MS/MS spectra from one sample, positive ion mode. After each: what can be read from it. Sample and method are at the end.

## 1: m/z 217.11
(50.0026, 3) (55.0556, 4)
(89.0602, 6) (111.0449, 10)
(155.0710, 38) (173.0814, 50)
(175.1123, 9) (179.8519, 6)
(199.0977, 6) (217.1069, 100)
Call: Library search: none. No confident formula. It comes off at 40.8 min.

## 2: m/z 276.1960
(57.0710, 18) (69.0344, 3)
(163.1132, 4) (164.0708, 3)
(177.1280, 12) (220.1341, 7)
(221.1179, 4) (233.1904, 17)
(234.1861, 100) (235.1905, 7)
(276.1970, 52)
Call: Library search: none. No confident formula. It comes off at 40.6 min.

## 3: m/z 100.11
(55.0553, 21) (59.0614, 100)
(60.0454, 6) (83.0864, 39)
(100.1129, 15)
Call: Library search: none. No confident formula. It comes off at 41.0 min.

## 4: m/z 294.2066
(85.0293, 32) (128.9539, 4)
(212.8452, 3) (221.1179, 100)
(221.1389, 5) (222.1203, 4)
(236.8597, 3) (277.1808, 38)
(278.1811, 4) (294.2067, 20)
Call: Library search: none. No confident formula. Low-mass fragments fit 85.0293 C4H5O2+. It comes off at 40.6 min.

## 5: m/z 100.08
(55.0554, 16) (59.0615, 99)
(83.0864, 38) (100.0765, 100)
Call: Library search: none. No confident formula. It comes off at 41.1 min.

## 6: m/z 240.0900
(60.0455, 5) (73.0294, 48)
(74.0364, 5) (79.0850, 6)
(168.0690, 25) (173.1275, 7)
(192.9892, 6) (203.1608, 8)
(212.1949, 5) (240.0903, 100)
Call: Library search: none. No confident formula. Low-mass fragments fit 73.0294 C3H5O2+, 60.0455 C2H6NO+. It comes off at 41.8 min.

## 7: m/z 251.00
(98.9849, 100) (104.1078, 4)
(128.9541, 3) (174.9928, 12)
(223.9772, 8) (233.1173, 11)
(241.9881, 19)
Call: Reads as inorganic or metal-containing ion. Confidence 0.80. It comes off at 40.6 min.

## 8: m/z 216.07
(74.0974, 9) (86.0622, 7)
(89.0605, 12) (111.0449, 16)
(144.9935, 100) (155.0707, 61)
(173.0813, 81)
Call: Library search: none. No confident formula. Low-mass fragments fit 111.0449 C6H7O2+, 89.0605 C4H9O2+, 74.0974 C4H12N+. It comes off at 40.6 min.

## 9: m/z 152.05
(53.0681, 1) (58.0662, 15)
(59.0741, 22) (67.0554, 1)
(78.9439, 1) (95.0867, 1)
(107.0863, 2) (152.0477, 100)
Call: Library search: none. No confident formula. Low-mass fragments fit 58.0662 C3H8N+. It comes off at 40.7 min.

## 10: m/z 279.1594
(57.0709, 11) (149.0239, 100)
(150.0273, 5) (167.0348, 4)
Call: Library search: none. No confident formula. Low-mass fragments fit 57.0709 C4H9+. It comes off at 41.8 min.

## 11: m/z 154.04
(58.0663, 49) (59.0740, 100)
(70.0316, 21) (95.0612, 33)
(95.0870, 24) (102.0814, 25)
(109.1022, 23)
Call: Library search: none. No confident formula. It comes off at 41.1 min.

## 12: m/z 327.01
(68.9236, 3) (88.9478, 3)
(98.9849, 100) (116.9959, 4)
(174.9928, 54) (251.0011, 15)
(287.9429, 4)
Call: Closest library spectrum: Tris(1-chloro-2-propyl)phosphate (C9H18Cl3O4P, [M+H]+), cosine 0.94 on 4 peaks; too weak to name it. No confident formula. It comes off at 42.3 min.

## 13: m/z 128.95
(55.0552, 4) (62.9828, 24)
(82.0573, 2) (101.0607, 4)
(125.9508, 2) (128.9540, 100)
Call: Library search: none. No confident formula. It comes off at 41.9 min.

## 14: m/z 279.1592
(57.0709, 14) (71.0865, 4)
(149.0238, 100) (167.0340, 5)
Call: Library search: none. No confident formula. Low-mass fragments fit 57.0709 C4H9+. It comes off at 42.1 min.

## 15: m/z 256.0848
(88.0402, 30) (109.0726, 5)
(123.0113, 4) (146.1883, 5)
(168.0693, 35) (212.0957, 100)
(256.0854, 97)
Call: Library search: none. No confident formula. Low-mass fragments fit 88.0402 C3H6NO2+. It comes off at 40.4 min.

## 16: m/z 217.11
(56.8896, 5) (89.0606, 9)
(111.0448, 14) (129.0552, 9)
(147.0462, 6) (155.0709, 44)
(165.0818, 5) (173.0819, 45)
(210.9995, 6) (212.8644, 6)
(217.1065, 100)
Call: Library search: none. No confident formula. It comes off at 41.5 min.

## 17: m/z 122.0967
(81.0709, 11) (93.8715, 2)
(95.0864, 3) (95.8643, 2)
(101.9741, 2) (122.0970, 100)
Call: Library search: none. No confident formula. Low-mass fragments fit 95.0864 C7H11+, 81.0709 C6H9+. It comes off at 41.1 min.

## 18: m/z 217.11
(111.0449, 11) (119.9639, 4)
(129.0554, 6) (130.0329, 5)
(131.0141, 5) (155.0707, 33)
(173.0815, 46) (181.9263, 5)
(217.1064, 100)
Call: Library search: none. No confident formula. It comes off at 42.0 min.

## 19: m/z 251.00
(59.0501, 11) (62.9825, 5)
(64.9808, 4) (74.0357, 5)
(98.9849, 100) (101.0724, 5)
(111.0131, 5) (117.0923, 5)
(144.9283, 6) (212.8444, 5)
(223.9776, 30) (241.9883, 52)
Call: Reads as inorganic or metal-containing ion. Confidence 0.80. It comes off at 41.3 min.

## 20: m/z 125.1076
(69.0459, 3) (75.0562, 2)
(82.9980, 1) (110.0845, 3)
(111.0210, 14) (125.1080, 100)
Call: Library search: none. No confident formula. Low-mass fragments fit 69.0459 C3H5N2+. It comes off at 41.7 min.

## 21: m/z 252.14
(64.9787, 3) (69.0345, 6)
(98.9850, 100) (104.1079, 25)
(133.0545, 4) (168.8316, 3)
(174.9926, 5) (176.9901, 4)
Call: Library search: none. No confident formula. Low-mass fragments fit 104.1079 C5H14NO+, 69.0345 C4H5O+. It comes off at 40.8 min.

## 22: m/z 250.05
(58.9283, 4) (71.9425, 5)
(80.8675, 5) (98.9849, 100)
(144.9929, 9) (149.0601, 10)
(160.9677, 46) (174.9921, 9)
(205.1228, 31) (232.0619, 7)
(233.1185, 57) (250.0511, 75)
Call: Reads as inorganic or metal-containing ion. This scan alone may not settle the call. Confidence 0.78. It comes off at 40.5 min.

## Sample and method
Instrument: Q Exactive
Preparation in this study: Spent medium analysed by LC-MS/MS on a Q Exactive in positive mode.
Run details: treatment: no bacteria (control); material: spent medium; method: Q Exactive, positive mode, LC-MS/MS; run type: medium control
Study: Avena isolates exudates uptake
Repository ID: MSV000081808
